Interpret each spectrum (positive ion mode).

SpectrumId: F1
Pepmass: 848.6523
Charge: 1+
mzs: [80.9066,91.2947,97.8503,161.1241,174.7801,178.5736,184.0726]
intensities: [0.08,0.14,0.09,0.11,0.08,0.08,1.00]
Probably PC O-42:6, C50H90NO7P, as [M+H]+. Estimated probability 0.81.
Peak formulas, by exact mass: 184.0726 C5H15NO4P+

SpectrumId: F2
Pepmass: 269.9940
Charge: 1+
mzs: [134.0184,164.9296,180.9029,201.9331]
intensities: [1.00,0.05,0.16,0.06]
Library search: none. Candidate ion formulas, none certain: C11H13BrNS+, score 0.14.

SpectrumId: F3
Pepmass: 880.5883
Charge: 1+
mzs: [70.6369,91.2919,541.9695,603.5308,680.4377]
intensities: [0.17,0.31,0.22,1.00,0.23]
Probably PI 36:2, C45H83O13P, as [M+NH4]+. Estimated probability 0.81.
Peak formulas, by exact mass: 603.5308 C39H71O4+

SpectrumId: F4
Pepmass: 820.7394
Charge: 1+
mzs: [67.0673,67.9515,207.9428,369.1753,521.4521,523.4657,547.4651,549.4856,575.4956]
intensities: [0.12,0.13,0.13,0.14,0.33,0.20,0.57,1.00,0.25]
Ion formula C51H98NO6+; adduct and structure open. A better scan would help confirm this.

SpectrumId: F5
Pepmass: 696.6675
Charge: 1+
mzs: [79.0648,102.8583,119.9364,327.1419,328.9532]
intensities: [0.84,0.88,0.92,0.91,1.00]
Likely inorganic or metal-containing ion. Estimated probability 0.65.

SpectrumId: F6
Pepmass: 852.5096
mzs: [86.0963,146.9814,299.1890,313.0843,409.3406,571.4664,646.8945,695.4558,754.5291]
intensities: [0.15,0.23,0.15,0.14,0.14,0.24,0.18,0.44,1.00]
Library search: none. No formula scored well. Precursor loses H3PO4 to 754.5291.

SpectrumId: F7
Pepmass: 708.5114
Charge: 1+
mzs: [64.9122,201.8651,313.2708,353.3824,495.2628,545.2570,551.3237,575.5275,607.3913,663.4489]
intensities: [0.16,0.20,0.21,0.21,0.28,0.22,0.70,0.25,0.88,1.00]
Tentative composition C45H71ClNO3+. A better scan would help confirm this. Estimated probability 0.69.
Peak formulas, by exact mass: 495.2628 C31H40ClO3+; 607.3913 C39H56ClO3+ (C6H15N lost); 663.4489 C43H64ClO3+ (C2H7N lost)

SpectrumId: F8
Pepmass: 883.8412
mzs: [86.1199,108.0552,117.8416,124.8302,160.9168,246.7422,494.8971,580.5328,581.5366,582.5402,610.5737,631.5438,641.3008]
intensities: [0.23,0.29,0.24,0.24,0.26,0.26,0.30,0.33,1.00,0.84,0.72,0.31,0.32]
Tentative composition C54H111N2O6+. This ion alone may not settle the call.

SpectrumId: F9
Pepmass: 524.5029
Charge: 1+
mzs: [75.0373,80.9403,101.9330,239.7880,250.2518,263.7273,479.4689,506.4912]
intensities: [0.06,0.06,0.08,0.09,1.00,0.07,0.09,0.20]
A weak lead: Cer 33:1;O2, C33H65NO3, [M+H]+. Estimated probability 0.61.
Peak formulas, by exact mass: 250.2518 C17H32N+; 506.4912 C33H64NO2+ (H2O lost)

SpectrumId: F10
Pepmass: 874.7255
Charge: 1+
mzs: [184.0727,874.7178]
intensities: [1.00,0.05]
Likely formula C50H100NO8P ([M+H]+, ion C50H101NO8P+). Class: Glycerophospholipids. Estimated probability 0.89.
Peak formulas, by exact mass: 184.0727 C5H15NO4P+; 874.7178 precursor

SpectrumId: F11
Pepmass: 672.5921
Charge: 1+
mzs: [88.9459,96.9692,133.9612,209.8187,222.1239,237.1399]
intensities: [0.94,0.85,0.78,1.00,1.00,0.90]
Likely inorganic or metal-containing ion. Estimated probability 0.65.

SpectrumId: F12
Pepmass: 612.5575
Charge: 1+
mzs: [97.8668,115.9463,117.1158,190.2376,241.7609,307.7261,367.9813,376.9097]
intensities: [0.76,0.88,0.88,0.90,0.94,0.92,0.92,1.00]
Likely inorganic or metal-containing ion. Estimated probability 0.65.

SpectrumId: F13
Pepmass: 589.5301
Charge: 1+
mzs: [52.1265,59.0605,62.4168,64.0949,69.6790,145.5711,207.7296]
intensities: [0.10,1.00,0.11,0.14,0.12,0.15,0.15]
Ion formula C37H69N2O3+; adduct and structure open. This ion alone may not settle the call. Estimated probability 0.95.
Peak formulas, by exact mass: 59.0605 C2H7N2+

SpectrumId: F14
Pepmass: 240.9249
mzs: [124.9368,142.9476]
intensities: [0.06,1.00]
Likely inorganic or metal-containing ion. Estimated probability 0.65.

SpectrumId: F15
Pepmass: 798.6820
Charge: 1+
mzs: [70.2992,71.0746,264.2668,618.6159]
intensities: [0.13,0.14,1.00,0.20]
Probably HexCer 41:1;O2, C47H91NO8, as [M+H]+. Estimated probability 0.81.
Peak formulas, by exact mass: 264.2668 C18H34N+; 618.6159 C41H80NO2+ (C6H12O6 lost)

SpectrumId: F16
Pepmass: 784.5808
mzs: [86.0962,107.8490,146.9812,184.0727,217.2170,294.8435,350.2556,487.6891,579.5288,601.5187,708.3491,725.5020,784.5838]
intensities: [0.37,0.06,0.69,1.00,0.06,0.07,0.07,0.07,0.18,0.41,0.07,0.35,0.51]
Tentative composition C42H84NNaO8P+. Class: Glycerophospholipids. Estimated probability 0.63.
Peak formulas, by exact mass: 86.0962 C5H12N+; 146.9812 C2H5NaO4P+; 579.5288 C35H72NaO4+; 601.5187 C39H69O4+ (C3H15NNaO4P lost); 784.5838 precursor

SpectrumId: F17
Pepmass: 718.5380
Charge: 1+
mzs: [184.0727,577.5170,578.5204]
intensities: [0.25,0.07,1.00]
Ion formula C39H77NO8P+; adduct and structure open.

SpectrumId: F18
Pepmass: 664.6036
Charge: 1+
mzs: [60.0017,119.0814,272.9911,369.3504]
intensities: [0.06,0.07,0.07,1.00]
Probably CE 18:3, C45H74O2, as [M+NH4]+. Estimated probability 0.81.
Peak formulas, by exact mass: 369.3504 C27H45+

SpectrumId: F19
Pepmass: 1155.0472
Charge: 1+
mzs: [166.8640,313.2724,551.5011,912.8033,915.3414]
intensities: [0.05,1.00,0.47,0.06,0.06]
Tentative composition C70H140NO10+.
Peak formulas, by exact mass: 313.2724 C19H37O3+

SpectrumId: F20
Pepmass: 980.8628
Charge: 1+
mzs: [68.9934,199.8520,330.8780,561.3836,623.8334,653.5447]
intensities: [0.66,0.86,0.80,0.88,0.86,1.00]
Tentative composition C63H114NO6+.

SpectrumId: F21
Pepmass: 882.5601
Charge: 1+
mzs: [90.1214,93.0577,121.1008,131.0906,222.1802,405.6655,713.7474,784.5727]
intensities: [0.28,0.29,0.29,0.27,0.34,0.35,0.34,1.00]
Probably PS 40:2, C46H86NO10P, as [M+K]+. This ion alone may not settle the call. Estimated probability 0.73.
Peak formulas, by exact mass: 93.0577 C6H7N+•; 121.1008 C9H13+

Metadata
Organism or sample type: Homo sapiens
Mass spectrometer: Thermo Q Exactive Orbitrap
Sample metadata: material: prostate cancer cells; strain: CWR22res; genotype: empty vector control; extract: butanol-methanol 1:1; condition: CWR22res_EV; chromatography: Reversed phase; Acquity CSH C18 (100 x 2.1mm, 1.7um)
Study: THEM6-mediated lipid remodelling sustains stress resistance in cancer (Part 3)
